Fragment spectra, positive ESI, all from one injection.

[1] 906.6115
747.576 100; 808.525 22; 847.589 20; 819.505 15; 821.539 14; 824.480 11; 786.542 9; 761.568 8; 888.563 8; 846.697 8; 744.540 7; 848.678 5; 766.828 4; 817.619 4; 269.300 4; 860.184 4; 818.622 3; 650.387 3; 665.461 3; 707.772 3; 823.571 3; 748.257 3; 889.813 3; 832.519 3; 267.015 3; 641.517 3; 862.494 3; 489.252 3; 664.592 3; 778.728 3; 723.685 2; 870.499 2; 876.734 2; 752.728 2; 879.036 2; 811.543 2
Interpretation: Tentative composition C47H89NO13P+. Retention time: 18.2 min.

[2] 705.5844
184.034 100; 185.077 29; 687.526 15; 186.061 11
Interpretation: Tentative composition C47H77O4+. A better scan would help confirm this. Much of the strong signal is not assigned to this ion. Retention time: 18.6 min.

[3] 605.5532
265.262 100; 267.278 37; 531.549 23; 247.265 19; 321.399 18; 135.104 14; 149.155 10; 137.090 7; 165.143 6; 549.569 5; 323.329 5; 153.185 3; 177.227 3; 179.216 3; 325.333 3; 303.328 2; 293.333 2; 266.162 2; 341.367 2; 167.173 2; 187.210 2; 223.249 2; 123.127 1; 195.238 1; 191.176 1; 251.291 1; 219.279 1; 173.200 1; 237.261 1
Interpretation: Composition C39H73O4+; not identified further. A better scan would help confirm this. Much of the strong signal is not assigned to this ion. Retention time: 18.9 min.

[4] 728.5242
146.983 100 (C2H5NaO4P+); 545.458 80; 669.451 76 (C35H67NaO8P+ loss of C3H9N); 728.525 51 (precursor); 523.476 47 (C33H63O4+); 413.209 2; 441.240 2; 472.281 1; 500.313 1; 211.207 1; 239.239 1; 450.303 1
Interpretation: C38H76NNaO8P+; most likely C38H76NO8P as [M+Na]+. No structure assigned. Likely class: Glycerophospholipids. Estimated probability 0.90. Retention time: 18.4 min.

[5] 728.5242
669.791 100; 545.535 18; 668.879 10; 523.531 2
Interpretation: Composition C38H76NNaO8P+; not identified further. A better scan would help confirm this. Much of the strong signal is not assigned to this ion. Retention time: 18.4 min.

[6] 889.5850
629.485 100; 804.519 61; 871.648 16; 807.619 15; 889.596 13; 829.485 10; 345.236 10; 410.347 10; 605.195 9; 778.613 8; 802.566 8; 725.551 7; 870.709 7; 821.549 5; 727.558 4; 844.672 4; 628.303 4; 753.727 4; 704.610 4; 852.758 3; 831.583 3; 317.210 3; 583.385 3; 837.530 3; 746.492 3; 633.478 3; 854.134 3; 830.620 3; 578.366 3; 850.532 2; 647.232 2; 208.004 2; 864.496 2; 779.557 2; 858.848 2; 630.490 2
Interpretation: Tentative composition C47H86O13P+. A better scan would help confirm this. Retention time: 18.2 min.

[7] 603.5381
603.538 100 (precursor); 341.307 92 (C21H41O3+); 95.086 66 (C7H11+); 109.102 46 (C8H13+); 97.102 29 (C7H13+); 123.118 27 (C9H15+); 121.102 18 (C9H13+); 135.118 17 (C10H15+); 97.065 13 (C6H9O+); 111.118 13 (C8H15+); 107.086 12 (C8H11+); 137.133 12 (C10H17+); 245.228 11 (C18H29+); 93.071 11 (C7H9+); 265.254 11 (C18H33O+); 133.102 10 (C10H13+); 267.270 9 (C18H35O+); 161.133 9 (C12H17+); 163.149 8 (C12H19+); 395.318 7 (C24H43O4+); 119.086 7 (C9H11+); 147.118 7 (C11H15+); 149.133 6 (C11H17+); 179.180 6 (C13H23+); 175.150 5 (C13H19+); 165.165 5 (C12H21+); 151.149 5 (C11H19+); 247.244 5 (C18H31+); 339.292 4 (C21H39O3+); 263.238 4 (C18H31O+); 111.081 3; 177.165 3; 91.055 3; 125.133 3; 285.280 3; 153.128 2
Interpretation: Tentative composition C39H71O4+. Retention time: 18.2 min.

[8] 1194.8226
563.231 100; 731.419 76 (C44H59O9+); 619.293 62; 675.357 58 (C40H51O9+); 219.175 44 (C15H23O+); 787.482 28 (C48H67O9+); 899.608 27 (C56H83O9+); 843.546 23 (C52H75O9+); 415.177 14 (C23H27O7+); 729.297 12 (C41H45O12+); 471.240 9 (C27H35O7+); 711.286 8; 527.305 7; 767.350 5; 205.124 4 (C13H17O2+); 163.113 3; 823.412 3; 879.476 3; 261.186 3; 935.533 3; 785.361 3; 149.060 2; 581.237 2; 682.962 1; 1112.642 1; 787.104 1; 926.085 1; 1113.625 1; 102.869 1; 832.748 1; 1031.946 1; 1182.693 1; 716.183 1; 421.786 1; 593.227 1; 150.851 1
Interpretation: Tentative composition C73H112NO12+. Estimated probability 0.35. Retention time: 19.0 min.

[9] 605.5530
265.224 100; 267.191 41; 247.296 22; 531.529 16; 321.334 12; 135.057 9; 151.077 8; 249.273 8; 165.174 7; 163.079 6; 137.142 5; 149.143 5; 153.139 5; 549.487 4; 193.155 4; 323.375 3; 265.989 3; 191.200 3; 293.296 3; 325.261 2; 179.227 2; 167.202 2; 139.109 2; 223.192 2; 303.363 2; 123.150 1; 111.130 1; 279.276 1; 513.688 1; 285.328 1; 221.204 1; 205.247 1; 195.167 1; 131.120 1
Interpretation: Composition C39H73O4+; not identified further. A better scan would help confirm this. Much of the strong signal is not assigned to this ion. Retention time: 19.0 min.

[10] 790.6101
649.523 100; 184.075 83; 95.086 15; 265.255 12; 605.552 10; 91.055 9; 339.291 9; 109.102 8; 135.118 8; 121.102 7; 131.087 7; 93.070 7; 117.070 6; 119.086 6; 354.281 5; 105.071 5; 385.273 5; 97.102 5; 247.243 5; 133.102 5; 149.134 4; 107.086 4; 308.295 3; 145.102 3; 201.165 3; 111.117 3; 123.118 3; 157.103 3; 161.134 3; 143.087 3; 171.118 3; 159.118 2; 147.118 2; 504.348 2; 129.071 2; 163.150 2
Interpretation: Low-mass fragments fit 135.118 C10H15+, 131.087 C10H11+, 121.102 C9H13+, 119.086 C9H11+, 117.070 C9H9+, 109.102 C8H13+, 105.071 C8H9+, 95.086 C7H11+, 93.070 C7H9+, 91.055 C7H7+. No formula scored well. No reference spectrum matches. Retention time: 18.9 min.

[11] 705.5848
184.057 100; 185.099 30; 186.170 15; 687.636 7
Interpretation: Tentative composition C47H77O4+. A better scan would help confirm this. Much of the strong signal is not assigned to this ion. Retention time: 18.5 min.

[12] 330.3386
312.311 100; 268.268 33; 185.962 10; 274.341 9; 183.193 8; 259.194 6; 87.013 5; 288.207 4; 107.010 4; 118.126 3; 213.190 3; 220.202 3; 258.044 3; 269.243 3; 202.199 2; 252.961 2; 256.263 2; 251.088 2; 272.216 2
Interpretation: Tentative composition C20H44NO2+. Much of the strong signal is not assigned to this ion. Retention time: 18.4 min.

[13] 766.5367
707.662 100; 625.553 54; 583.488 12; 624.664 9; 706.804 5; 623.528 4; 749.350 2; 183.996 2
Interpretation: Composition C41H78NNaO8P+; not identified further. A better scan would help confirm this. Much of the strong signal is not assigned to this ion. Retention time: 18.3 min.

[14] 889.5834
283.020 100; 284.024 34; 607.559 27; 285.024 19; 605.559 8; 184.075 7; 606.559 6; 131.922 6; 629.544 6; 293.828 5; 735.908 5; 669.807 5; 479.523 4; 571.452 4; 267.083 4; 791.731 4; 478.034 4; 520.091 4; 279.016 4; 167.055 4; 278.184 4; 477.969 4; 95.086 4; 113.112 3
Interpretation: Tentative composition C47H86O13P+. A better scan would help confirm this. Retention time: 18.7 min.

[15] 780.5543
597.489 100; 146.983 86 (C2H5NaO4P+); 721.483 57 (C39H71NaO8P+ loss of C3H9N); 575.507 42 (C37H67O4+); 780.556 34 (precursor); 467.256 3; 439.225 3; 184.075 2; 237.223 1; 265.254 1; 504.348 1; 146.962 1; 597.630 1
Interpretation: C42H80NNaO8P+; most likely C42H80NO8P as [M+Na]+. No structure assigned. Likely class: Glycerophospholipids. Estimated probability 0.83. Retention time: 18.9 min.

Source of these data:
Organism or sample type: Homo sapiens
Mass spectrometer: LTQ Orbitrap Velos
Study design: Lipidomics of human HEK293T cells to see how SARS-CoV-2 changes host lipids. Cells were either infected with SARS-CoV-2 or mock-infected, or transfected with individual viral proteins or an empty vector control.
Sample metadata: time: 48 h; treatment: viral protein orf7a plasmid; material: cells; strain: HEK293T
Project: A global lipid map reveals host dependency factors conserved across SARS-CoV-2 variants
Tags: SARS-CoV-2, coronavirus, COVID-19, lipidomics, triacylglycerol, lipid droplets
